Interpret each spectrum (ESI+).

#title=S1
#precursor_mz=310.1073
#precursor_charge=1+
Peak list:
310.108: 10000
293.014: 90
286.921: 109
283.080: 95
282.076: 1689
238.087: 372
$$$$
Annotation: Likely formula C18H15NO4 ([M+H]+, ion C18H16NO4+). Estimated probability 0.81. Elutes at 2.4 min.
Annotated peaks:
310.108 C18H16NO4+ (precursor)
282.076 C16H12NO4+ (loss of C2H4)
238.087 C15H12NO2+ (loss of C3H4O2)
Ranked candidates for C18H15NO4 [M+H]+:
ethyl 4-(1,3-dioxo-4H-isoquinolin-2-yl)benzoate, CCOC(=O)c1ccc(N2C(=O)Cc3ccccc3C2=O)cc1 (0.12)
something else (0.88)

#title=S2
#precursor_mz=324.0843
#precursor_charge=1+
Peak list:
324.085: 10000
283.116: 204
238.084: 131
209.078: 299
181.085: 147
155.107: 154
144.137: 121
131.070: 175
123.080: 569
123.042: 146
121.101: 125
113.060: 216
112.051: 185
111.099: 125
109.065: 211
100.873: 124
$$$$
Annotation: Best ion formula, uncertain: C16H15NNaO5+. Elutes at 5.2 min.

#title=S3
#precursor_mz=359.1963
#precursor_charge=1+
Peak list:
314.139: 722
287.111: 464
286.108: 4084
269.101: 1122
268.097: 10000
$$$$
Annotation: Best ion formula, uncertain: C20H27N2O4+. Much of the strong signal is not assigned to this ion. Elutes at 6.2 min.

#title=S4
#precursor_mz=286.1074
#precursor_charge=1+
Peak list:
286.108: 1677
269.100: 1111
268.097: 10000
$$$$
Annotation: [M+H]+ of C16H15NO4, probably Coumarin 343, O=C(O)c1cc2cc3c4c(c2oc1=O)CCCN4CCC3. Estimated probability 0.81. Elutes at 6.2 min.
Annotated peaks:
286.108 C16H16NO4+ (precursor)
268.097 C16H14NO3+ (loss of H2O)
Ranked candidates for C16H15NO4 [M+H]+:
Coumarin 343, O=C(O)c1cc2cc3c4c(c2oc1=O)CCCN4CCC3 (0.81)
something else (0.19)

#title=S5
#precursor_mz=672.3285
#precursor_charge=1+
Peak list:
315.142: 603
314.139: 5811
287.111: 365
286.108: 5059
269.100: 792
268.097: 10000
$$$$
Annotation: Formula candidates: C38H46N3O8+ (score 0.09, explains 100%). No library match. Elutes at 6.3 min.

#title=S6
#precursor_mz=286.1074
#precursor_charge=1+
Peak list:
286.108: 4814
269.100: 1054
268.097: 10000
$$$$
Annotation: [M+H]+ of C16H15NO4, probably Coumarin 343, O=C(O)c1cc2cc3c4c(c2oc1=O)CCCN4CCC3. Estimated probability 0.81. Elutes at 6.3 min.
Annotated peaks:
286.108 C16H16NO4+ (precursor)
268.097 C16H14NO3+ (loss of H2O)
Ranked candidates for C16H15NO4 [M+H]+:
Coumarin 343, O=C(O)c1cc2cc3c4c(c2oc1=O)CCCN4CCC3 (0.81)
something else (0.19)

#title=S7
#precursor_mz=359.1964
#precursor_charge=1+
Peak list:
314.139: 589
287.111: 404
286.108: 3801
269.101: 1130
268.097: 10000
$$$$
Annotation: Best ion formula, uncertain: C20H27N2O4+. Much of the strong signal is not assigned to this ion. Elutes at 6.3 min.

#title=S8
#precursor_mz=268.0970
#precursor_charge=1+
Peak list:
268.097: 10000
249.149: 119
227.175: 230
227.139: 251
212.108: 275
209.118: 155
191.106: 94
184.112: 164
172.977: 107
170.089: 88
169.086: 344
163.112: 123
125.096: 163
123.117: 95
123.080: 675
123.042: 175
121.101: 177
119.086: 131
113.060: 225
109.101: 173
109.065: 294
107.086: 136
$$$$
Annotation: The ion is C16H14NO3+. A better scan would help confirm this. Elutes at 6.5 min.

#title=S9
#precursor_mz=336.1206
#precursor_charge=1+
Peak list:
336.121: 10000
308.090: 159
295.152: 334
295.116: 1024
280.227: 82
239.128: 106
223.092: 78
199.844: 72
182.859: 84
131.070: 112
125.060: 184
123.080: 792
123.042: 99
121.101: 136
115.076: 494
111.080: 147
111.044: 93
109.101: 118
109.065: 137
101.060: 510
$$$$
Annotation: The ion is C18H19NNaO4+. This ion alone may not settle the call. Estimated probability 0.96. Elutes at 6.5 min.
Annotated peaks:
336.121 C18H19NNaO4+ (precursor)
308.090 C16H15NNaO4+ (loss of C2H4)
131.070 C6H11O3+
125.060 C7H9O2+
123.080 C8H11O+
121.101 C9H13+
115.076 C6H11O2+
111.080 C7H11O+
111.044 C6H7O2+
109.101 C8H13+
109.065 C7H9O+
101.060 C5H9O2+

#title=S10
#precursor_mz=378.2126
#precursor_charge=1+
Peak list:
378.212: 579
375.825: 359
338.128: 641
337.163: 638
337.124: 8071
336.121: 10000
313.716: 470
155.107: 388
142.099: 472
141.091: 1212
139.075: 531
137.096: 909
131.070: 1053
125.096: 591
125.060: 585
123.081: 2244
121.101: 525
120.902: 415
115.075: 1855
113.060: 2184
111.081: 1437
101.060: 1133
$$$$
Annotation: Best ion formula, uncertain: C17H32NO8+. This ion alone may not settle the call. Much of the strong signal is not assigned to this ion. Elutes at 6.7 min.

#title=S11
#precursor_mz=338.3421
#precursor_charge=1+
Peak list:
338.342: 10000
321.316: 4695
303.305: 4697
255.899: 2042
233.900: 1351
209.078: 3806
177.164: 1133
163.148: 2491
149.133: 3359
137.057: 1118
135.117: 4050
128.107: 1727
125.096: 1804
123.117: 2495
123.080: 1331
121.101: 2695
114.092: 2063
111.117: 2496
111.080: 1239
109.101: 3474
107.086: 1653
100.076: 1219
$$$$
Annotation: Tentatively the lipid FA 22:1 amide (C22H43NO, [M+H]+). Estimated probability 0.58. Elutes at 8.2 min.
Annotated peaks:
338.342 C22H44NO+ (precursor)
321.316 C22H41O+ (loss of NH3)
303.305 C22H39+ (loss of H2O + NH3)
177.164 C13H21+
163.148 C12H19+
149.133 C11H17+
135.117 C10H15+
128.107 C7H14NO+
125.096 C8H13O+
123.117 C9H15+
123.080 C8H11O+
121.101 C9H13+
114.092 C6H12NO+
111.117 C8H15+
111.080 C7H11O+
109.101 C8H13+
107.086 C8H11+
100.076 C5H10NO+

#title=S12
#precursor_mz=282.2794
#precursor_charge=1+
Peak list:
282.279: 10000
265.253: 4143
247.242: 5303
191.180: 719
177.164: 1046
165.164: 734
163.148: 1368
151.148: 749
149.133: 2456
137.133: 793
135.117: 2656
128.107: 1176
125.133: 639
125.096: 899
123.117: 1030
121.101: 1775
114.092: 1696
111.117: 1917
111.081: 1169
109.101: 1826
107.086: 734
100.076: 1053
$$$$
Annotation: Tentatively the lipid FA 18:1 amide (C18H35NO, [M+H]+). Estimated probability 0.52. Elutes at 8.2 min.
Annotated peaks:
282.279 C18H36NO+ (precursor)
265.253 C18H33O+ (loss of NH3)
247.242 C18H31+ (loss of H2O + NH3)
165.164 C12H21+
151.148 C11H19+
149.133 C11H17+
137.133 C10H17+
135.117 C10H15+
128.107 C7H14NO+
125.133 C9H17+
125.096 C8H13O+
123.117 C9H15+
121.101 C9H13+
114.092 C6H12NO+
111.117 C8H15+
111.081 C7H11O+
109.101 C8H13+
107.086 C8H11+
100.076 C5H10NO+

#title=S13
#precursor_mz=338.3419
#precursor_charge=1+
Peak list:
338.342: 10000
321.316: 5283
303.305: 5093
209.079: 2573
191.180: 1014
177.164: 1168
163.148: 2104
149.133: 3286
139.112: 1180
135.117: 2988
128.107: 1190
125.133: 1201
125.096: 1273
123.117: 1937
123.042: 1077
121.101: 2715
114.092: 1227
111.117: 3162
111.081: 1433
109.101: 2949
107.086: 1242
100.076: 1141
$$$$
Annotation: Tentatively the lipid FA 22:1 amide (C22H43NO, [M+H]+). Estimated probability 0.52. Elutes at 8.3 min.
Annotated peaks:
338.342 C22H44NO+ (precursor)
321.316 C22H41O+ (loss of NH3)
303.305 C22H39+ (loss of H2O + NH3)
177.164 C13H21+
163.148 C12H19+
149.133 C11H17+
139.112 C9H15O+
135.117 C10H15+
128.107 C7H14NO+
125.133 C9H17+
125.096 C8H13O+
123.117 C9H15+
121.101 C9H13+
114.092 C6H12NO+
111.117 C8H15+
111.081 C7H11O+
109.101 C8H13+
107.086 C8H11+
100.076 C5H10NO+

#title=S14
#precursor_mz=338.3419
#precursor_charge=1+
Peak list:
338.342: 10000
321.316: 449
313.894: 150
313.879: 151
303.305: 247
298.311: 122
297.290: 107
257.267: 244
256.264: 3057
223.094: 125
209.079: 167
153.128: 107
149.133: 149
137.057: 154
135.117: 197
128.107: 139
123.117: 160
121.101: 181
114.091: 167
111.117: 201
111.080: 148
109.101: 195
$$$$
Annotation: Likely the lipid FA 22:1 amide (C22H43NO, [M+H]+). Estimated probability 0.82. Elutes at 8.8 min.
Annotated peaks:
338.342 C22H44NO+ (precursor)
321.316 C22H41O+ (loss of NH3)
303.305 C22H39+ (loss of H2O + NH3)
256.264 C16H34NO+ (loss of C6H10)
149.133 C11H17+
135.117 C10H15+
128.107 C7H14NO+
123.117 C9H15+
121.101 C9H13+
114.091 C6H12NO+
111.117 C8H15+
111.080 C7H11O+
109.101 C8H13+

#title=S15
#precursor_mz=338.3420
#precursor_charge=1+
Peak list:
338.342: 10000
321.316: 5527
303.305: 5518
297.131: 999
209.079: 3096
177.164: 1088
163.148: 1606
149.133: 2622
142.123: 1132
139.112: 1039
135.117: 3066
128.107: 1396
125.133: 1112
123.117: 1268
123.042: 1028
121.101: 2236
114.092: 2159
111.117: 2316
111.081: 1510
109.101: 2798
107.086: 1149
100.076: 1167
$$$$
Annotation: Tentatively the lipid FA 22:1 amide (C22H43NO, [M+H]+). Estimated probability 0.59. Elutes at 9.0 min.
Annotated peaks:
338.342 C22H44NO+ (precursor)
321.316 C22H41O+ (loss of NH3)
303.305 C22H39+ (loss of H2O + NH3)
177.164 C13H21+
163.148 C12H19+
149.133 C11H17+
142.123 C8H16NO+
139.112 C9H15O+
135.117 C10H15+
128.107 C7H14NO+
125.133 C9H17+
123.117 C9H15+
121.101 C9H13+
114.092 C6H12NO+
111.117 C8H15+
111.081 C7H11O+
109.101 C8H13+
107.086 C8H11+
100.076 C5H10NO+

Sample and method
Mass spectrometer: Q Exactive
Method: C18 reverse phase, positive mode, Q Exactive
Run type: pooled QC
Study: Populus trees 153 microbial isolates
